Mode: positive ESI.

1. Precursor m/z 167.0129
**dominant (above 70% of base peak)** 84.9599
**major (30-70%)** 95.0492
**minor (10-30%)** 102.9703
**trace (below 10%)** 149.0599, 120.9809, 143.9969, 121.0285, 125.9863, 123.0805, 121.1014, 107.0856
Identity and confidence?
Reads as inorganic or metal-containing ion. RT 6.8 min.

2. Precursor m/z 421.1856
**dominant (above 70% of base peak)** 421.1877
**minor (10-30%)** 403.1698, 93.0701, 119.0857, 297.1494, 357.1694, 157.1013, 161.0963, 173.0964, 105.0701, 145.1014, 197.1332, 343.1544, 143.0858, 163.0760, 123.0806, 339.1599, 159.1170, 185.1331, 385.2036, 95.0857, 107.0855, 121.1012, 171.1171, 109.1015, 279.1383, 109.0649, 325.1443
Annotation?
C22H29O8+; most likely C22H28O8 as [M+H]+. No structure assigned. RT 6.9 min.
Peak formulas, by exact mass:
  93.0701 C7H9+
  95.0857 C7H11+
  105.0701 C8H9+
  107.0855 C8H11+
  109.0649 C7H9O+
  109.1015 C8H13+
  119.0857 C9H11+
  121.1012 C9H13+
  123.0806 C8H11O+
  143.0858 C11H11+
  145.1014 C11H13+
  157.1013 C12H13+
  159.1170 C12H15+
  161.0963 C11H13O+
  163.0760 C10H11O2+
  171.1171 C13H15+
  173.0964 C12H13O+
  185.1331 C14H17+
  197.1332 C15H17+
  279.1383 C19H19O2+
  297.1494 C19H21O3+
  325.1443 C20H21O4+ (C2H8O4 lost)
  339.1599 C21H23O4+ (CH6O4 lost)
  343.1544 C20H23O5+ (C2H6O3 lost)
  357.1694 C21H25O5+ (CH2O2 + H2O lost)
  421.1877 C22H29O8+ (precursor)
Possible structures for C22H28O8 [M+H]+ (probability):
  CC(=O)OC1C(=O)OC2CC3C(C)=CC(=O)C(O)C3(C)C3C4OCC23C1C(C)C4O (in silico) (0.13)
  COC1=C(OC)C(=O)C2(C)C(C1)CC1OC(=O)CC3C(CO)=C(OC)C(=O)C2C13C (0.10)
  C=CC1OC2CC34C5CC(C(C)(C)C)C36C(OC(=O)C6O)OC4(C(=O)O5)C2(O)C1C (0.05)
  C=CC1(C)CC(=O)C23OC(=O)OC4CCC(C)(C)C(C5OC(=O)OC5C2(C)O1)C43C (0.03)
  other (0.69)

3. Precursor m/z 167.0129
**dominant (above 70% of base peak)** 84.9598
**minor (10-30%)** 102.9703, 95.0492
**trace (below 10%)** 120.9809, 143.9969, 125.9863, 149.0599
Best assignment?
Reads as inorganic or metal-containing ion. RT 6.9 min.

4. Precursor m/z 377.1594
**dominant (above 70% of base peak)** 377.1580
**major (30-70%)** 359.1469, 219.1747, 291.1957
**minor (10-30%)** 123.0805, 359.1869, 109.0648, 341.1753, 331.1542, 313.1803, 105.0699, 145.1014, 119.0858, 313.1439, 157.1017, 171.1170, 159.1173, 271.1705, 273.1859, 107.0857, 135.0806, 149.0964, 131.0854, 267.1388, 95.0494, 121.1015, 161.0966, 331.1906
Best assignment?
C20H25O7+; most likely C20H24O7 as [M+H]+. No structure assigned. RT 6.9 min.
Peak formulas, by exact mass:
  95.0494 C6H7O+
  105.0699 C8H9+
  107.0857 C8H11+
  109.0648 C7H9O+
  119.0858 C9H11+
  121.1015 C9H13+
  123.0805 C8H11O+
  131.0854 C10H11+
  135.0806 C9H11O+
  145.1014 C11H13+
  149.0964 C10H13O+
  157.1017 C12H13+
  159.1173 C12H15+
  161.0966 C11H13O+
  171.1170 C13H15+
  267.1388 C18H19O2+
  271.1705 C18H23O2+
  313.1439 C19H21O4+ (CH2O2 + H2O lost)
  331.1542 C19H23O5+ (CH2O2 lost)
  377.1580 C20H25O7+ (precursor)

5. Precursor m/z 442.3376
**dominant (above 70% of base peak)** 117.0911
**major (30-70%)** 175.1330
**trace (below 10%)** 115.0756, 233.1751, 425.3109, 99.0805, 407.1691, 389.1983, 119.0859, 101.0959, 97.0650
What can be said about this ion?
Likely PPG (7), CC(O)COC(C)COC(C)COC(C)COC(C)COC(C)COC(C)CO (C21H44O8, [M+NH4]+). Likely class: Organooxygen compounds. RT 7.0 min.
Peak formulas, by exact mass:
  99.0805 C6H11O+
  115.0756 C6H11O2+
  117.0911 C6H13O2+
  175.1330 C9H19O3+
  233.1751 C12H25O4+
  425.3109 C21H45O8+ (NH3 lost)
Possible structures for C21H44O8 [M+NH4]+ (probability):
  PPG (7), CC(O)COC(C)COC(C)COC(C)COC(C)COC(C)COC(C)CO (0.73)
  CC(O)COCC(C)OCC(C)OCC(C)OCC(C)OCC(C)OCC(C)O (0.04)
  other (0.23)

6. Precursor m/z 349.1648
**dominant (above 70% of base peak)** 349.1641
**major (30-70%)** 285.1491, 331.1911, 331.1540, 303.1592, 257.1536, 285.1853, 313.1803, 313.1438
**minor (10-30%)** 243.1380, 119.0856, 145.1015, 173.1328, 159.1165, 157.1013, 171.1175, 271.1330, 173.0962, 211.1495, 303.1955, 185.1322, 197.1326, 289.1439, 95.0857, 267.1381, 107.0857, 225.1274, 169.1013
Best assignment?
C19H25O6+; most likely C19H24O6 as [M+H]+. No structure assigned. RT 7.1 min.
Peak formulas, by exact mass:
  95.0857 C7H11+
  107.0857 C8H11+
  119.0856 C9H11+
  145.1015 C11H13+
  157.1013 C12H13+
  159.1165 C12H15+
  169.1013 C13H13+
  171.1175 C13H15+
  173.0962 C12H13O+
  173.1328 C13H17+
  185.1322 C14H17+
  197.1326 C15H17+
  225.1274 C16H17O+
  243.1380 C16H19O2+
  257.1536 C17H21O2+ (C2H4O4 lost)
  267.1381 C18H19O2+ (CH6O4 lost)
  271.1330 C17H19O3+ (C2H6O3 lost)
  285.1491 C18H21O3+ (CH2O2 + H2O lost)
  289.1439 C17H21O4+ (C2H4O2 lost)
  303.1592 C18H23O4+ (CH2O2 lost)
  313.1438 C19H21O4+ (2 H2O lost)
  331.1540 C19H23O5+ (H2O lost)
  349.1641 C19H25O6+ (precursor)

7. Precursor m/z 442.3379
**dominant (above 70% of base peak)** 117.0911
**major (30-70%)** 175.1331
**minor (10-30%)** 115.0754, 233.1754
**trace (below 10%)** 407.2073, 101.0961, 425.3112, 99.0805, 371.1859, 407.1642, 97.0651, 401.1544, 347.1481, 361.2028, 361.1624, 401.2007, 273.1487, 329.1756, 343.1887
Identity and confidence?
Likely PPG (7), CC(O)COC(C)COC(C)COC(C)COC(C)COC(C)COC(C)CO (C21H44O8, [M+NH4]+). Likely class: Organooxygen compounds. RT 7.2 min.
Peak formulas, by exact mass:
  97.0651 C6H9O+
  99.0805 C6H11O+
  101.0961 C6H13O+
  115.0754 C6H11O2+
  117.0911 C6H13O2+
  175.1331 C9H19O3+
  233.1754 C12H25O4+
  425.3112 C21H45O8+ (NH3 lost)
Possible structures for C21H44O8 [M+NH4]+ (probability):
  PPG (7), CC(O)COC(C)COC(C)COC(C)COC(C)COC(C)COC(C)CO (0.72)
  CC(O)COCC(C)OCC(C)OCC(C)OCC(C)OCC(C)OCC(C)O (0.04)
  other (0.24)

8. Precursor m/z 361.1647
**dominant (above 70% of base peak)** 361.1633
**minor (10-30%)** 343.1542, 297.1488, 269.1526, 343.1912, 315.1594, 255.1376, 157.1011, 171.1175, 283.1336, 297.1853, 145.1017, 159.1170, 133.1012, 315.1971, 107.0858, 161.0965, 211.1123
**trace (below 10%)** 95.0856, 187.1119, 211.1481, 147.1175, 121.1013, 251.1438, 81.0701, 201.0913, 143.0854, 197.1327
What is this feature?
C20H25O6+; most likely C20H24O6 as [M+H]+. No structure assigned. RT 7.3 min.
Peak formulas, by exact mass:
  81.0701 C6H9+
  95.0856 C7H11+
  107.0858 C8H11+
  121.1013 C9H13+
  133.1012 C10H13+
  143.0854 C11H11+
  145.1017 C11H13+
  147.1175 C11H15+
  157.1011 C12H13+
  159.1170 C12H15+
  161.0965 C11H13O+
  171.1175 C13H15+
  187.1119 C13H15O+
  197.1327 C15H17+
  201.0913 C13H13O2+
  211.1123 C15H15O+
  211.1481 C16H19+
  251.1438 C18H19O+
  255.1376 C17H19O2+
  283.1336 C18H19O3+ (C2H6O3 lost)
  297.1488 C19H21O3+ (CH2O2 + H2O lost)
  315.1594 C19H23O4+ (CH2O2 lost)
  343.1542 C20H23O5+ (H2O lost)
  361.1633 C20H25O6+ (precursor)

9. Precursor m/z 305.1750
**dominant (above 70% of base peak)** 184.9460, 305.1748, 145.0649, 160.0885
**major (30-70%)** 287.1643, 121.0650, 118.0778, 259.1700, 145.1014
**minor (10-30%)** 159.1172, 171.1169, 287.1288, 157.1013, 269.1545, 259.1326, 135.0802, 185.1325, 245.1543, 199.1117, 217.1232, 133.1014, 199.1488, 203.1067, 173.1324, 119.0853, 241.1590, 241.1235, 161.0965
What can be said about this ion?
Composition C18H25O4+; not identified further. RT 7.3 min.
Peak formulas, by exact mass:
  118.0778 C9H10+•
  119.0853 C9H11+
  121.0650 C8H9O+
  133.1014 C10H13+
  135.0802 C9H11O+
  145.0649 C10H9O+
  145.1014 C11H13+
  157.1013 C12H13+
  159.1172 C12H15+
  160.0885 C11H12O+•
  161.0965 C11H13O+
  171.1169 C13H15+
  173.1324 C13H17+
  185.1325 C14H17+
  199.1117 C14H15O+
  199.1488 C15H19+
  203.1067 C13H15O2+
  217.1232 C14H17O2+ (C4H8O2 lost)
  241.1235 C16H17O2+ (C2H8O2 lost)
  241.1590 C17H21O+ (CH2O2 + H2O lost)
  245.1543 C16H21O2+ (C2H4O2 lost)
  259.1326 C16H19O3+ (C2H6O lost)
  259.1700 C17H23O2+ (CH2O2 lost)
  269.1545 C18H21O2+ (2 H2O lost)
  287.1643 C18H23O3+ (H2O lost)
  305.1748 C18H25O4+ (precursor)

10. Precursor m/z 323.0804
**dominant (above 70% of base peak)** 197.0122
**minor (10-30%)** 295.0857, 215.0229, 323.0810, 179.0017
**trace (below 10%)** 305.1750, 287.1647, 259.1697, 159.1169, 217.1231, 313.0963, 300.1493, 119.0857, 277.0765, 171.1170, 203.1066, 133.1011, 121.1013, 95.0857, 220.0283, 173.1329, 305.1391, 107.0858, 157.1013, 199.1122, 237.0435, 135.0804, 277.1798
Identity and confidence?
Reads as metal adduct ion. This scan alone may not settle the call. RT 7.5 min.

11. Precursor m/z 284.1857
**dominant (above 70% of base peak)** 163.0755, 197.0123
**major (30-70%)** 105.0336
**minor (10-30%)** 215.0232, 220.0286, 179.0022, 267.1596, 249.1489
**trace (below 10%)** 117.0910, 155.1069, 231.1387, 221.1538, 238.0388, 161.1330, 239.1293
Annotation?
C15H26NO4+; most likely C15H22O4 as [M+NH4]+. No structure assigned. Much of the strong signal is not assigned to this ion. RT 7.6 min.

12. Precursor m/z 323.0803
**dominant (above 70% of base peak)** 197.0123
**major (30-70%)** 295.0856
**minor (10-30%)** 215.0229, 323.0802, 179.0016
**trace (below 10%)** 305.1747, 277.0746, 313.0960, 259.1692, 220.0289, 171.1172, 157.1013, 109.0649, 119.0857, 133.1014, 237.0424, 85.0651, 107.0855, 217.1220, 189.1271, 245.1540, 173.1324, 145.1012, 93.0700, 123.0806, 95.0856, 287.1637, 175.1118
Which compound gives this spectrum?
Neutral losses: CO to 295.0856. No confident formula. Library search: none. RT 7.6 min.

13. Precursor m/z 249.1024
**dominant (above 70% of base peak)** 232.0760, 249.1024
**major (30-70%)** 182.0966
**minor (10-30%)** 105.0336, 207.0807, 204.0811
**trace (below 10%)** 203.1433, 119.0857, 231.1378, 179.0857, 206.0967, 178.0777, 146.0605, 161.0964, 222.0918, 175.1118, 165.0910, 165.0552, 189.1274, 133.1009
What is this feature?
[M+H]+ of C16H12N2O; a weak lead is 2-cyano-3,3-diphenylprop-2-enamide, N#CC(C(N)=O)=C(c1ccccc1)c1ccccc1 or something close to it. RT 7.6 min.
Peak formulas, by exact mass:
  105.0336 C7H5O+
  179.0857 C14H11+ (C2H2N2O lost)
  182.0966 C13H12N+ (C3HNO lost)
  204.0811 C15H10N+ (CH3NO lost)
  206.0967 C15H12N+ (HNCO lost)
  207.0807 C15H11O+ (CH2N2 lost)
  232.0760 C16H10NO+ (NH3 lost)
  249.1024 C16H13N2O+ (precursor)
Possible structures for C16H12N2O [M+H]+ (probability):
  2-cyano-3,3-diphenylprop-2-enamide, N#CC(C(N)=O)=C(c1ccccc1)c1ccccc1 (0.27)
  other (0.73)

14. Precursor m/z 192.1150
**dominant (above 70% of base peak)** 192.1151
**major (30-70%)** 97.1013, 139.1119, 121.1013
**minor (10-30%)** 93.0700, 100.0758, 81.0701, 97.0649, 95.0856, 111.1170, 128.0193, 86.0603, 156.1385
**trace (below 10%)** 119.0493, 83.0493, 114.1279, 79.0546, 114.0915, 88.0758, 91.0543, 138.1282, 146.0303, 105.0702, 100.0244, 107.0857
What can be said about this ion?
C9H19ClNO+; most likely C9H18ClNO as [M+H]+. No structure assigned. RT 7.7 min.
Peak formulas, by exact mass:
  79.0546 C6H7+
  81.0701 C6H9+
  83.0493 C5H7O+
  86.0603 C4H8NO+
  88.0758 C4H10NO+
  93.0700 C7H9+ (C2H10ClNO lost)
  95.0856 C7H11+ (C2H8ClNO lost)
  97.0649 C6H9O+ (C3H10ClN lost)
  97.1013 C7H13+ (C2H6ClNO lost)
  100.0758 C5H10NO+ (C4H9Cl lost)
  111.1170 C8H15+ (CH4ClNO lost)
  114.0915 C6H12NO+ (C3H7Cl lost)
  114.1279 C7H16N+ (C2H3ClO lost)
  138.1282 C9H16N+ (H3ClO lost)
  156.1385 C9H18NO+ (HCl lost)
  192.1151 C9H19ClNO+ (precursor)
Possible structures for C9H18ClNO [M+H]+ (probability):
  9-chlorononanamide, NC(=O)CCCCCCCCCl (0.44)
  other (0.56)

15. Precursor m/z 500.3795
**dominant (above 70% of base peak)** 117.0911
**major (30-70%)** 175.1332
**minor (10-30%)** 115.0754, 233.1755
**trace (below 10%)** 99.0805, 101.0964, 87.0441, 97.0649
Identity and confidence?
Likely PPG (8), CC(O)COC(C)COC(C)COC(C)COC(C)COC(C)COC(C)COC(C)CO (C24H50O9, [M+NH4]+). Likely class: Organooxygen compounds. RT 7.7 min.
Peak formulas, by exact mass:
  99.0805 C6H11O+
  115.0754 C6H11O2+
  117.0911 C6H13O2+
  175.1332 C9H19O3+
  233.1755 C12H25O4+
Possible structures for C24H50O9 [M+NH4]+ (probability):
  PPG (8), CC(O)COC(C)COC(C)COC(C)COC(C)COC(C)COC(C)COC(C)CO (0.76)
  OCCCOCCCOCCCOCCCOCCCOCCCOCCCOCCCO (0.05)
  CC(O)COC(C)COC(C)COC(C)COCC(C)OCC(C)OCC(C)OCC(C)O (0.04)
  other (0.15)

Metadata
Source given for the study: environmental samples
Instrument: Q Exactive
Preparation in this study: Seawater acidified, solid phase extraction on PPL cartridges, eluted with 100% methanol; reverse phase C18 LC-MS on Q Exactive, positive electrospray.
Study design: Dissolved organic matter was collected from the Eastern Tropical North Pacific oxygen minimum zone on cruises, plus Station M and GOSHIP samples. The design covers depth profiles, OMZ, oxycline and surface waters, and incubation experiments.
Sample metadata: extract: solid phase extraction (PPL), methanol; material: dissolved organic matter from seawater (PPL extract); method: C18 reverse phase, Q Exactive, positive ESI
Study: Lab ETNP 2017 and 2018
Tags: DOM, marine metabolomes
MassIVE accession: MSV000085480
